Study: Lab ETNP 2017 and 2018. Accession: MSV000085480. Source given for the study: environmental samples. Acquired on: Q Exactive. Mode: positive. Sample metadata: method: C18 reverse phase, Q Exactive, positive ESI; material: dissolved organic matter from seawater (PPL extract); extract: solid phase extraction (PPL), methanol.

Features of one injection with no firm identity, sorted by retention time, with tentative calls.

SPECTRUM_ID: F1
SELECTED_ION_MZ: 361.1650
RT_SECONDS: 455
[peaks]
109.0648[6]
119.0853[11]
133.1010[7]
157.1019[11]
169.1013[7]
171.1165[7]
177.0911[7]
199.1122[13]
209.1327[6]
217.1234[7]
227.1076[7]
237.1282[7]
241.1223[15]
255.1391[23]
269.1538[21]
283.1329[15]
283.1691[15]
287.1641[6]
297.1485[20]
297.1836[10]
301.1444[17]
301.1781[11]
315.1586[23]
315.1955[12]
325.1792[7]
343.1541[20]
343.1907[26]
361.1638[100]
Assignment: Ion formula C20H25O6+; adduct and structure open. Estimated probability 1.00.
Annotated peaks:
- 109.0648 = C7H9O+
- 119.0853 = C9H11+
- 133.1010 = C10H13+
- 157.1019 = C12H13+
- 169.1013 = C13H13+
- 171.1165 = C13H15+
- 177.0911 = C11H13O2+
- 199.1122 = C14H15O+
- 209.1327 = C16H17+
- 217.1234 = C14H17O2+
- 227.1076 = C15H15O2+
- 237.1282 = C17H17O+
- 241.1223 = C16H17O2+
- 255.1391 = C17H19O2+
- 269.1538 = C18H21O2+
- 283.1329 = C18H19O3+
- 283.1691 = C19H23O2+
- 287.1641 = C18H23O3+
- 297.1485 = C19H21O3+
- 301.1444 = C18H21O4+
- 315.1586 = C19H23O4+
- 343.1541 = C20H23O5+
- 361.1638 = C20H25O6+ (precursor)

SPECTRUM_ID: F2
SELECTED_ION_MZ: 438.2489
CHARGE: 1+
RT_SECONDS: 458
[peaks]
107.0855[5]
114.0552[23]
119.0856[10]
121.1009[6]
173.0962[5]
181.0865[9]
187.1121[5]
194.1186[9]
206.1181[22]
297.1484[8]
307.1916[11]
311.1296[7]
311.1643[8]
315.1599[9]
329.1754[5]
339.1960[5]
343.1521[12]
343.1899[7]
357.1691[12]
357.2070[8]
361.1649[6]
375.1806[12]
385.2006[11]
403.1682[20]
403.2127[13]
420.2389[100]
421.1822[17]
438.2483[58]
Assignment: Best ion formula, uncertain: C23H36NO7+. Estimated probability 0.80.
Annotated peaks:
- 107.0855 = C8H11+
- 114.0552 = C5H8NO2+
- 119.0856 = C9H11+
- 121.1009 = C9H13+
- 173.0962 = C12H13O+
- 181.0865 = C10H13O3+
- 187.1121 = C13H15O+
- 206.1181 = C12H16NO2+
- 307.1916 = C18H27O4+
- 311.1643 = C20H23O3+
- 329.1754 = C20H25O4+
- 339.1960 = C22H27O3+
- 343.1899 = C21H27O4+
- 357.1691 = C21H25O5+
- 357.2070 = C22H29O4+
- 361.1649 = C20H25O6+
- 375.1806 = C21H27O6+
- 385.2006 = C23H29O5+
- 403.2127 = C23H31O6+
- 420.2389 = C23H34NO6+
- 438.2483 = C23H36NO7+ (precursor)

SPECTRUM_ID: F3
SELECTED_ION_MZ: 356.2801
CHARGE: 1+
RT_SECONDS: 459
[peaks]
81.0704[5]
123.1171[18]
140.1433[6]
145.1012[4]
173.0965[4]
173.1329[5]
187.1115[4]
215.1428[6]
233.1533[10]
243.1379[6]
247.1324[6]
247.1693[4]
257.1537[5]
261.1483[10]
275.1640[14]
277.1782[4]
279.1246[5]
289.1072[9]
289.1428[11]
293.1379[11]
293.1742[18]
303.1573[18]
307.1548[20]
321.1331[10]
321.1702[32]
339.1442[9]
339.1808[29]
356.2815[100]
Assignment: Ion formula C20H38NO4+; adduct and structure open. A better scan would help confirm this. Some main peaks are unassigned, so the spectrum may be mixed.

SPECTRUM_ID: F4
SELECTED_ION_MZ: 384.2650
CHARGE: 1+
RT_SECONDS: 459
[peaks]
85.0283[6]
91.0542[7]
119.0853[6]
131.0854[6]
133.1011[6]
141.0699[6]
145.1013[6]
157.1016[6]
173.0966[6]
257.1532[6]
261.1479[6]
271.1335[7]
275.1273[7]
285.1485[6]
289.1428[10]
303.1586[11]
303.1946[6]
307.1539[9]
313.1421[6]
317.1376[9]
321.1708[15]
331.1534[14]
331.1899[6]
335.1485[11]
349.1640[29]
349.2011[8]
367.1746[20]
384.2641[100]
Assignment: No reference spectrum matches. No formula scored well. Small ions: 157.1016 C12H13+, 145.1013 C11H13+, 141.0699 C11H9+, 133.1011 C10H13+, 131.0854 C10H11+, 119.0853 C9H11+, 91.0542 C7H7+, 85.0283 C4H5O2+. Commonly read as 91.0542 (benzyl or tropylium), though other structures fit.

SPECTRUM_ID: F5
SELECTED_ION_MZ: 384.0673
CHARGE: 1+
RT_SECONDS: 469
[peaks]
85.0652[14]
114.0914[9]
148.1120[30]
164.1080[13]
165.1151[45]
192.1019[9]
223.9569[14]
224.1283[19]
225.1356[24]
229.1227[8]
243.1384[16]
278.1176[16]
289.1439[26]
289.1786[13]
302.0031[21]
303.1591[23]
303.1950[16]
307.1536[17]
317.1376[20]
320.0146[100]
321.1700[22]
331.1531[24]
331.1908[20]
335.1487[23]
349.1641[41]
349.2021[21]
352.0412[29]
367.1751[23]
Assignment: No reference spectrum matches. No formula scored well. Neutral losses: CH4O to 352.0412. Small ions: 148.1120 C10H14N+, 114.0914 C6H12NO+, 85.0652 C5H9O+.

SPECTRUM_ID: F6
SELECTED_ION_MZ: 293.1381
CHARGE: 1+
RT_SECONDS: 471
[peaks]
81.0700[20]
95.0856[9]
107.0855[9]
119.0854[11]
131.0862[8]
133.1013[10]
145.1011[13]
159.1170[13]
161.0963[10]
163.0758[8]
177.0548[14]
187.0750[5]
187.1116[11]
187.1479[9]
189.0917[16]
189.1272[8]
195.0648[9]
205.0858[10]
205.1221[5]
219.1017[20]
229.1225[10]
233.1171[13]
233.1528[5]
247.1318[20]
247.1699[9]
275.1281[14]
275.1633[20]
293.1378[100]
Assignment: Ion formula C16H21O5+; adduct and structure open. Estimated probability 1.00.
Annotated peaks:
- 81.0700 = C6H9+
- 95.0856 = C7H11+
- 107.0855 = C8H11+
- 119.0854 = C9H11+
- 131.0862 = C10H11+
- 133.1013 = C10H13+
- 145.1011 = C11H13+
- 159.1170 = C12H15+
- 161.0963 = C11H13O+
- 163.0758 = C10H11O2+
- 177.0548 = C10H9O3+
- 187.0750 = C12H11O2+
- 187.1116 = C13H15O+
- 187.1479 = C14H19+
- 189.0917 = C12H13O2+
- 189.1272 = C13H17O+
- 195.0648 = C10H11O4+
- 205.0858 = C12H13O3+
- 205.1221 = C13H17O2+
- 219.1017 = C13H15O3+
- 229.1225 = C15H17O2+
- 233.1171 = C14H17O3+
- 247.1318 = C15H19O3+
- 275.1281 = C16H19O4+
- 293.1378 = C16H21O5+ (precursor)

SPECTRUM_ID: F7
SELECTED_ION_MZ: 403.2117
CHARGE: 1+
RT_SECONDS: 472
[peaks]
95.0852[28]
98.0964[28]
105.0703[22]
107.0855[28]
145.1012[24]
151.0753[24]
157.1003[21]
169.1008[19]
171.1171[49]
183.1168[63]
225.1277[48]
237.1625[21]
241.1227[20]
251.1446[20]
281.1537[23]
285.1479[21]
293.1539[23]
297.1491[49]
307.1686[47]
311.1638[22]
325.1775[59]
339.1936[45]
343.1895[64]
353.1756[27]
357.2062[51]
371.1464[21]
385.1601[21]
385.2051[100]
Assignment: Ion formula C23H31O6+; adduct and structure open. Estimated probability 1.00.
Structure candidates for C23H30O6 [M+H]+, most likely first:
- Cortisone acetate, CC(=O)OCC(=O)C1(O)CCC2C3CCC4=CC(=O)CCC4(C)C3C(=O)CC21C 0.12
- not listed 0.88
Annotated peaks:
- 95.0852 = C7H11+
- 105.0703 = C8H9+
- 107.0855 = C8H11+
- 145.1012 = C11H13+
- 151.0753 = C9H11O2+
- 157.1003 = C12H13+
- 169.1008 = C13H13+
- 171.1171 = C13H15+
- 183.1168 = C14H15+
- 225.1277 = C16H17O+
- 241.1227 = C16H17O2+
- 281.1537 = C19H21O2+
- 285.1479 = C18H21O3+
- 293.1539 = C20H21O2+
- 297.1491 = C19H21O3+
- 307.1686 = C21H23O2+
- 311.1638 = C20H23O3+
- 343.1895 = C21H27O4+
- 353.1756 = C22H25O4+
- 357.2062 = C22H29O4+

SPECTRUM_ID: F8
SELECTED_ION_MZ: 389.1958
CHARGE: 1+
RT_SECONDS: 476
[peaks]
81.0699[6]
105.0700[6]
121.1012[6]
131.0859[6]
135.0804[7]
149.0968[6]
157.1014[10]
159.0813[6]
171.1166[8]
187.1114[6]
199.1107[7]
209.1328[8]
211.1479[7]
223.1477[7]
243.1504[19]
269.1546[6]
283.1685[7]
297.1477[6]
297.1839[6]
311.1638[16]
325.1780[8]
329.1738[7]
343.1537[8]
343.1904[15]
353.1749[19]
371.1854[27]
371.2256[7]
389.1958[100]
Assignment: Likely formula C22H28O6 ([M+H]+, ion C22H29O6+). Estimated probability 0.84.
Structure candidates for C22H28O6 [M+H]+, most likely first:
- Quassin, COC1=CC(C)C2CC3OC(=O)CC4C(C)=C(OC)C(=O)C(C2(C)C1=O)C34C 0.45
- COC1=CC(C)C2CC3OC(=O)C=C4C(C)C5OCOC5C(C43C)C2(C)C1=O 0.05
- CC(C)C1(C)CC2OC23C2(C)CCC4=C(COC4=O)C2CC2OC23C1(O)C=O 0.05
- not listed 0.45
Annotated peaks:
- 81.0699 = C6H9+
- 105.0700 = C8H9+
- 121.1012 = C9H13+
- 131.0859 = C10H11+
- 135.0804 = C9H11O+
- 149.0968 = C10H13O+
- 157.1014 = C12H13+
- 159.0813 = C11H11O+
- 171.1166 = C13H15+
- 187.1114 = C13H15O+
- 209.1328 = C16H17+
- 211.1479 = C16H19+
- 223.1477 = C17H19+
- 269.1546 = C18H21O2+
- 283.1685 = C19H23O2+
- 297.1477 = C19H21O3+
- 297.1839 = C20H25O2+
- 311.1638 = C20H23O3+
- 329.1738 = C20H25O4+
- 343.1537 = C20H23O5+
- 343.1904 = C21H27O4+
- 353.1749 = C22H25O4+
- 371.1854 = C22H27O5+
- 389.1958 = C22H29O6+ (precursor)

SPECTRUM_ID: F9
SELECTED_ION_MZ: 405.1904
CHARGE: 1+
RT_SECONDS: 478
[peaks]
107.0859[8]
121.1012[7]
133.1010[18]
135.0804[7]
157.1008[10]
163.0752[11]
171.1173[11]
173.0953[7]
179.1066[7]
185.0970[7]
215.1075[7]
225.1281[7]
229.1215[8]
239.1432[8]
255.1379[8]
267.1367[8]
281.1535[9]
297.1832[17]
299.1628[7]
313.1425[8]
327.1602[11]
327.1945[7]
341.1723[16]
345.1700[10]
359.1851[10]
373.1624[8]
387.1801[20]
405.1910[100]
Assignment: Likely formula C22H28O7 ([M+H]+, ion C22H29O7+). Estimated probability 0.71.
Annotated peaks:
- 107.0859 = C8H11+
- 121.1012 = C9H13+
- 133.1010 = C10H13+
- 135.0804 = C9H11O+
- 157.1008 = C12H13+
- 163.0752 = C10H11O2+
- 171.1173 = C13H15+
- 173.0953 = C12H13O+
- 179.1066 = C11H15O2+
- 185.0970 = C13H13O+
- 215.1075 = C14H15O2+
- 225.1281 = C16H17O+
- 229.1215 = C15H17O2+
- 239.1432 = C17H19O+
- 255.1379 = C17H19O2+
- 267.1367 = C18H19O2+
- 281.1535 = C19H21O2+
- 299.1628 = C19H23O3+
- 313.1425 = C19H21O4+
- 327.1602 = C20H23O4+
- 327.1945 = C21H27O3+
- 345.1700 = C20H25O5+
- 359.1851 = C21H27O5+
- 387.1801 = C22H27O6+
- 405.1910 = C22H29O7+ (precursor)

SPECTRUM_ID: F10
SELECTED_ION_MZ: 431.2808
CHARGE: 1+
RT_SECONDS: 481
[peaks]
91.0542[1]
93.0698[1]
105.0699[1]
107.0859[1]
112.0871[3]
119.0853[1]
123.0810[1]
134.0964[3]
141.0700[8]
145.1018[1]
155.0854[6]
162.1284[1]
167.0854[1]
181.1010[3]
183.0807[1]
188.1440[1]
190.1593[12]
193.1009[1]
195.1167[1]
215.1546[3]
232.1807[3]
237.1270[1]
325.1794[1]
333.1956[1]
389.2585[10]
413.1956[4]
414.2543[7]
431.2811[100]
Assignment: Likely formula C27H34N4O ([M+H]+, ion C27H35N4O+). Class: Naphthalenes. Estimated probability 0.87.
Annotated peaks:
- 91.0542 = C7H7+
- 93.0698 = C7H9+
- 105.0699 = C8H9+
- 107.0859 = C8H11+
- 112.0871 = C5H10N3+
- 119.0853 = C9H11+
- 123.0810 = C8H11O+
- 134.0964 = C9H12N+
- 141.0700 = C11H9+
- 145.1018 = C11H13+
- 155.0854 = C12H11+
- 162.1284 = C11H16N+
- 167.0854 = C13H11+
- 181.1010 = C14H13+
- 183.0807 = C13H11O+
- 188.1440 = C13H18N+
- 190.1593 = C13H20N+
- 193.1009 = C15H13+
- 195.1167 = C15H15+
- 215.1546 = C14H19N2+
- 232.1807 = C14H22N3+
- 237.1270 = C17H17O+
- 333.1956 = C22H25N2O+
- 389.2585 = C26H33N2O+
- 414.2543 = C27H32N3O+
- 431.2811 = C27H35N4O+ (precursor)

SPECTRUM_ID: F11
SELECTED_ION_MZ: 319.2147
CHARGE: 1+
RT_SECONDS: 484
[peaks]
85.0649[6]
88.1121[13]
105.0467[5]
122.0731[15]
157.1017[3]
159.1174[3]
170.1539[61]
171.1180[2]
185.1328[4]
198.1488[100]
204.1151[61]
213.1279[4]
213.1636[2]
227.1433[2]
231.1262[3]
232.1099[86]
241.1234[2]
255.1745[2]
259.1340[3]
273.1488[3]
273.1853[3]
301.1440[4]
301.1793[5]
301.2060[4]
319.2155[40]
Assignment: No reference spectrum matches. No formula scored well. Small ions: 170.1539 C10H20NO+, 88.1121 C5H14N+, 85.0649 C5H9O+.

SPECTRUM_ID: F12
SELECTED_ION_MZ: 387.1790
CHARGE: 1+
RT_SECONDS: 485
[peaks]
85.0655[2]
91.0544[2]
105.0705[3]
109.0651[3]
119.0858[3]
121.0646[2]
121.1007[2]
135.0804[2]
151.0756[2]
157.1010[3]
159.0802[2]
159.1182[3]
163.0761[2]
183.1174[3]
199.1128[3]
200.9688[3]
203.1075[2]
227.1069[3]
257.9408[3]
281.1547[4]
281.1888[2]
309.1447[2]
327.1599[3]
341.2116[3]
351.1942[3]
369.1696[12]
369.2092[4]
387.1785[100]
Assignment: Best ion formula, uncertain: C22H27O6+. This ion alone may not settle the call. Estimated probability 0.54.
Annotated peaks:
- 85.0655 = C5H9O+
- 91.0544 = C7H7+
- 105.0705 = C8H9+
- 109.0651 = C7H9O+
- 119.0858 = C9H11+
- 121.0646 = C8H9O+
- 121.1007 = C9H13+
- 135.0804 = C9H11O+
- 151.0756 = C9H11O2+
- 157.1010 = C12H13+
- 159.0802 = C11H11O+
- 163.0761 = C10H11O2+
- 183.1174 = C14H15+
- 203.1075 = C13H15O2+
- 227.1069 = C15H15O2+
- 281.1547 = C19H21O2+
- 281.1888 = C20H25O+
- 327.1599 = C20H23O4+
- 369.1696 = C22H25O5+
- 387.1785 = C22H27O6+ (precursor)

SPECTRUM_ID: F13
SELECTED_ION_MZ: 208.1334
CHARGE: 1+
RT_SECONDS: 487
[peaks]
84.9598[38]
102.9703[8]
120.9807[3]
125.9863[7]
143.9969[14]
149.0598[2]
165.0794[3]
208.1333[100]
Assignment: Best ion formula, uncertain: C12H18NO2+.

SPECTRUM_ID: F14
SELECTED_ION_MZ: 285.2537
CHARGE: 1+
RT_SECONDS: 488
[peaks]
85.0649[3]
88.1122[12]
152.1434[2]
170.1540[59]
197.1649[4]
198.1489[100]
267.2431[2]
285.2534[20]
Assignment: Tentatively N,N'-dipentylhexanediamide, CCCCCNC(=O)CCCCC(=O)NCCCCC (C16H32N2O2, [M+H]+). Class: Fatty Acyls. Estimated probability 0.59.
Structure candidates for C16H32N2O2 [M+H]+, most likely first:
- N,N'-dipentylhexanediamide, CCCCCNC(=O)CCCCC(=O)NCCCCC 0.59
- N,N'-bis(3-methylbutyl)hexanediamide, CC(C)CCNC(=O)CCCCC(=O)NCCC(C)C 0.06
- not listed 0.35
Annotated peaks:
- 88.1122 = C5H14N+
- 170.1540 = C10H20NO+
- 197.1649 = C11H21N2O+
- 198.1489 = C11H20NO2+
- 285.2534 = C16H33N2O2+ (precursor)

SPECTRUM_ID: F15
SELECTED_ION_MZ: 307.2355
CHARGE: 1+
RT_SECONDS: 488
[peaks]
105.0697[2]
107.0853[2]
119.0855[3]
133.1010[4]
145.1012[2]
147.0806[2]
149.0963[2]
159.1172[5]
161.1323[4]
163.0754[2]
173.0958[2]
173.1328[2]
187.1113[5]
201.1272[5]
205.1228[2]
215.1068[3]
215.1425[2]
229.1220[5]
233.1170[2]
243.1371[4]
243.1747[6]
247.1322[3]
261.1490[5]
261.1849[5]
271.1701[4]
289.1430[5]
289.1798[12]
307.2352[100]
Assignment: Best ion formula, uncertain: C16H32N2NaO2+. This ion alone may not settle the call.

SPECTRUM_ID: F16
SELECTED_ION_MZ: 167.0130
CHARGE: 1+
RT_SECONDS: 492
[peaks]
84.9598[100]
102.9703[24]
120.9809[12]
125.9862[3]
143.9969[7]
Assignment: Likely inorganic or metal-containing ion. Estimated probability 0.80.

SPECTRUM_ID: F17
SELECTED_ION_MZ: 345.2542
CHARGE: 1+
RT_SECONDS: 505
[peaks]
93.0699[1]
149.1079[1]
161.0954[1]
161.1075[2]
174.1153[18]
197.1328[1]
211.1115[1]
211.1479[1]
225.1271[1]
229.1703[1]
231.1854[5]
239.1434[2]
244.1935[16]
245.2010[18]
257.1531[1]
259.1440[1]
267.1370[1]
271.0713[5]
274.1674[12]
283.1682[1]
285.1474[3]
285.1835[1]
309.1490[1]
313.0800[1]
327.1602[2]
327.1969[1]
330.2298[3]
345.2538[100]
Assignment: Ion formula C21H33N2O2+; adduct and structure open. A better scan would help confirm this. Estimated probability 0.95.
Annotated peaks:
- 93.0699 = C7H9+
- 149.1079 = C9H13N2+
- 161.0954 = C11H13O+
- 161.1075 = C10H13N2+
- 174.1153 = C11H14N2+•
- 197.1328 = C15H17+
- 211.1479 = C16H19+
- 229.1703 = C15H21N2+
- 231.1854 = C15H23N2+
- 244.1935 = C16H24N2+•
- 245.2010 = C16H25N2+
- 257.1531 = C17H21O2+
- 259.1440 = C15H19N2O2+
- 274.1674 = C16H22N2O2+•
- 285.1835 = C19H25O2+
- 330.2298 = C20H30N2O2+•
- 345.2538 = C21H33N2O2+ (precursor)

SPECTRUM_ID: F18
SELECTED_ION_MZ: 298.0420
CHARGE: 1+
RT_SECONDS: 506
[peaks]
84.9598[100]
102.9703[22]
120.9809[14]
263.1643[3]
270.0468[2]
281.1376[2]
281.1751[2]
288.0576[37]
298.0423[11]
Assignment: Likely inorganic or metal-containing ion. Estimated probability 0.80.

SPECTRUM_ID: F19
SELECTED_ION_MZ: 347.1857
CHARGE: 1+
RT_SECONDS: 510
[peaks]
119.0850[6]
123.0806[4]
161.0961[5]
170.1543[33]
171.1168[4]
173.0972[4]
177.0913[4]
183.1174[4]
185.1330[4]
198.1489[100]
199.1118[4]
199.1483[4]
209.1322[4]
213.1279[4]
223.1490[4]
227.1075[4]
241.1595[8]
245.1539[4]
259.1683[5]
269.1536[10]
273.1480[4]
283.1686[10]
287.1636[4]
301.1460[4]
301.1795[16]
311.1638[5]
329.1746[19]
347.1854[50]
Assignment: Ion formula C20H27O5+; adduct and structure open. Some main peaks are unassigned, so the spectrum may be mixed.
